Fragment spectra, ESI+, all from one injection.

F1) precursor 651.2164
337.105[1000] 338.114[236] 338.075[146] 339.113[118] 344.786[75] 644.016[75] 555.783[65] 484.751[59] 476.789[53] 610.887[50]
Composition C36H36NaO10+; not identified further. A better scan would help confirm this. Confidence 0.91. It comes off at 81 s.

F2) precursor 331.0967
149.057[1000](C7H10NaO2+ (loss of C12H6O2)) 237.936[109] 113.061[107](C6H9O2+) 312.185[70] 260.915[65] 265.131[65] 192.013[62] 267.969[62] 205.049[55](C11H9O4+ (loss of C8H7Na)) 262.012[55] 296.923[55] 309.020[55] 254.969[52] 320.921[47] 269.215[42]
Best ion formula, uncertain: C19H16NaO4+. This ion alone may not settle the call. Confidence 0.88. It comes off at 152 s.

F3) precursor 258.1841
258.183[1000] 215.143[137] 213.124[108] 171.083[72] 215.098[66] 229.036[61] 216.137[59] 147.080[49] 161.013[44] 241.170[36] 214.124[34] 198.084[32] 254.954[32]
C17H24NO+; most likely C17H23NO as [M+H]+. No structure assigned. It comes off at 182 s.

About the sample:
Species: Homo sapiens
Instrument: maXis
Sample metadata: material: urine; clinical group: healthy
Data set: DrugMetabolism
Accession: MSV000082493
